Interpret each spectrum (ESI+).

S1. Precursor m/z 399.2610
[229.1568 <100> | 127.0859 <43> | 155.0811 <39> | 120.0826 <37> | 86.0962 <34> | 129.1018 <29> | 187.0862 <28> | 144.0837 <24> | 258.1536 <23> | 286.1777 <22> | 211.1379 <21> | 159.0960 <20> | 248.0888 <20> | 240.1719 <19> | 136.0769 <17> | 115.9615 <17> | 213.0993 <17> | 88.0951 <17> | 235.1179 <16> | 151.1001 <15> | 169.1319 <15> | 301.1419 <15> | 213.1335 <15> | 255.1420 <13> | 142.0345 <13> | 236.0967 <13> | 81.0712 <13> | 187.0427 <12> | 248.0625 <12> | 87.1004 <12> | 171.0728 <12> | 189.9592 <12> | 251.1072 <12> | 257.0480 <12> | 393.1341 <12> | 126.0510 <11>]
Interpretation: Likely formula C19H34N4O5 ([M+H]+, ion C19H35N4O5+). Retention 2.6 min.

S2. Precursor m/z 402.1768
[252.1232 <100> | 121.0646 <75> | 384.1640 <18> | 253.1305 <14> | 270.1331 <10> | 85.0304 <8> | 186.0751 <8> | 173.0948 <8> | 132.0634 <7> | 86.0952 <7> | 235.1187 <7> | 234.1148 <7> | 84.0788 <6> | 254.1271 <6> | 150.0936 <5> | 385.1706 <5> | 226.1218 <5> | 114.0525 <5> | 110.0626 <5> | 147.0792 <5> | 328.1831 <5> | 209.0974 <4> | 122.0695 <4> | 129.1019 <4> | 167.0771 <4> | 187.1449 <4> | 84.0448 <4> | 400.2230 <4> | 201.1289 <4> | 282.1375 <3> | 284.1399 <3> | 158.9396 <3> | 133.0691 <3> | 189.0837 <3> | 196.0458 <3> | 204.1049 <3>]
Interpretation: Likely formula C18H27NO9 ([M+H]+, ion C18H28NO9+). Confidence 0.72. Retention 1.0 min.
Peak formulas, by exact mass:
86.0952 C5H12N+
121.0646 C8H9O+
147.0792 C10H11O+
173.0948 C12H13O+
186.0751 C8H12NO4+
226.1218 C15H16NO+
252.1232 C13H18NO4+
253.1305 C13H19NO4+•
270.1331 C13H20NO5+
384.1640 C18H26NO8+ (loss of H2O)

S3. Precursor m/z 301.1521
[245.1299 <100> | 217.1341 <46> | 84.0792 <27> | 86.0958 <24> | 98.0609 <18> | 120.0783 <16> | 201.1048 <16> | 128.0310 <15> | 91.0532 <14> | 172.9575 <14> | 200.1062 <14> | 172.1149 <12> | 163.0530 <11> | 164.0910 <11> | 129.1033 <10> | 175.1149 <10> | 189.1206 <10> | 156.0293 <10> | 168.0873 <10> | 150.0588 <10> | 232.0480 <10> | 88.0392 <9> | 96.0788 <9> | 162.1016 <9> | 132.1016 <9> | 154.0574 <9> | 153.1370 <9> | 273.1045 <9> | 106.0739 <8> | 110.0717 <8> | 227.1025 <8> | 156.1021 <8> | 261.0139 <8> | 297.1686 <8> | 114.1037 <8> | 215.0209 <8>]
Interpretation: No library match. Formula: undetermined. Low-mass fragments fit 162.1016 C9H12N3+, 156.1021 C8H14NO2+, 156.0293 C6H6NO4+, 132.1016 C6H14NO2+, 88.0392 C3H6NO2+, 86.0958 C5H12N+. Retention 2.0 min.

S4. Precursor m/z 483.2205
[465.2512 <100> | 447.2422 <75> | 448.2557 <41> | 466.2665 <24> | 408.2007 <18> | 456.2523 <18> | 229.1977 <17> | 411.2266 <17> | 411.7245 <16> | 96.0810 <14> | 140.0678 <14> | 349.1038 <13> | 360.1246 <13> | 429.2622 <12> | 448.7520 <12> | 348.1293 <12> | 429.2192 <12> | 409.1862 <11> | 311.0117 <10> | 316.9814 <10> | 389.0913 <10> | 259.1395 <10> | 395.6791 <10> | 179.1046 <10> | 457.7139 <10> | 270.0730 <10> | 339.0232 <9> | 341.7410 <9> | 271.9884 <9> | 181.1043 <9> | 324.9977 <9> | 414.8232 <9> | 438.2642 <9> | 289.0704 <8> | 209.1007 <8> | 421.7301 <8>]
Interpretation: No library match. Formula: undetermined. Neutral losses: HCl to 447.2422. Low-mass fragments fit 96.0810 C6H10N+. Retention 5.0 min.

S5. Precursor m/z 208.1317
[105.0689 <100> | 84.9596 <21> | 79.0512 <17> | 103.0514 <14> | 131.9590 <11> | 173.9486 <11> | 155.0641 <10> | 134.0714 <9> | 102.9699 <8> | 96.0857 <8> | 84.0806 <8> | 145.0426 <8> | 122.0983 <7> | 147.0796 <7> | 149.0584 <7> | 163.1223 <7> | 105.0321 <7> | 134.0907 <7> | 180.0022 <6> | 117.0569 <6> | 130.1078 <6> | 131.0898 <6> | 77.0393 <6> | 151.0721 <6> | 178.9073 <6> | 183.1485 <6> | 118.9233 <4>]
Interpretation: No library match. Formula: undetermined. Low-mass fragments fit 163.1223 C10H15N2+, 105.0689 C8H9+, 84.0806 C5H10N+. Retention 1.9 min.

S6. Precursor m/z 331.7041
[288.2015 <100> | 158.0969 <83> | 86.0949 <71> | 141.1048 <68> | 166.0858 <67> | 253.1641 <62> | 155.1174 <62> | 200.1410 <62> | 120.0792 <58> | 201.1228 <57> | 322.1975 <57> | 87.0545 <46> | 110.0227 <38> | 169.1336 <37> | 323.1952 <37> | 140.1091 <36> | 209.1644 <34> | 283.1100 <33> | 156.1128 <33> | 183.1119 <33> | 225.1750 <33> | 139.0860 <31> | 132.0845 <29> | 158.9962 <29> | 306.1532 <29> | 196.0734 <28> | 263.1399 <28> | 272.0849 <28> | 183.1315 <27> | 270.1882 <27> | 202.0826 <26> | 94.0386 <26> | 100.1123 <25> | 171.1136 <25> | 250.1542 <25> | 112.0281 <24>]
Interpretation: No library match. Formula: undetermined. Low-mass fragments fit 110.0227 C5H4NO2+, 100.1123 C6H14N+, 87.0545 C3H7N2O+. Retention 2.6 min.

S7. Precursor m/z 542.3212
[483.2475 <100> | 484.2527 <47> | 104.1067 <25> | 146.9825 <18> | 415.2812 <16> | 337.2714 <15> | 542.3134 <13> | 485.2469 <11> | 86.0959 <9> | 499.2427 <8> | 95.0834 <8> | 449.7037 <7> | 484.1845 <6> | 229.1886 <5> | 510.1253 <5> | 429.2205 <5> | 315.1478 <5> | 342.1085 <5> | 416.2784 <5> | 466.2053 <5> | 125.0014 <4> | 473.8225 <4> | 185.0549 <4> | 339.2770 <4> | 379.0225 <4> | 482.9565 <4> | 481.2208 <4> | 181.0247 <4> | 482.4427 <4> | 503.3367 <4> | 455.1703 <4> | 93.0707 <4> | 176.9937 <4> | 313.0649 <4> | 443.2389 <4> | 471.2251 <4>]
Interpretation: Likely formula C26H50NO7P ([M+Na]+, ion C26H50NNaO7P+). Confidence 0.91. Retention 6.0 min.
Peak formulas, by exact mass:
86.0959 C5H12N+
104.1067 C5H14NO+
416.2784 C25H38NO4+
483.2475 C23H41NaO7P+ (loss of C3H9N)

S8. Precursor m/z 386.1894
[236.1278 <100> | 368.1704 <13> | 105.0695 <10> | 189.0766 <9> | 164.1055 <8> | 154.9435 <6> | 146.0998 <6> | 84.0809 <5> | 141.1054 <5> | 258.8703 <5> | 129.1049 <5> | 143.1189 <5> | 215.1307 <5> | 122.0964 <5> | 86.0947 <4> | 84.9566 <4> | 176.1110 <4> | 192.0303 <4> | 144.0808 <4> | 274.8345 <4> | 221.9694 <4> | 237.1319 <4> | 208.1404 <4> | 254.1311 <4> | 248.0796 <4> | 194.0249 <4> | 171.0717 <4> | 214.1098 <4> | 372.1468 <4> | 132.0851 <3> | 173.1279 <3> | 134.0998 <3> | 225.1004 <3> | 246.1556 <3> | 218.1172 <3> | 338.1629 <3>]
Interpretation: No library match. Formula: undetermined. Low-mass fragments fit 105.0695 C8H9+, 84.0809 C5H10N+. Retention 2.1 min.

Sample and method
Organism or sample type: Enterococcus faecium
Acquired on: maXis
Study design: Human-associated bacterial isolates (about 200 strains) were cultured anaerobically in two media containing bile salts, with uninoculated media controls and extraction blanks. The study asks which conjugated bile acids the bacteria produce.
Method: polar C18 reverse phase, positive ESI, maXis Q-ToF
Medium: fecal culture medium with bile salts
Time: 72 h anaerobic incubation
Material: bacterial culture
Extract: methanol
Strain: Enterococcus faecium ERV102
Title: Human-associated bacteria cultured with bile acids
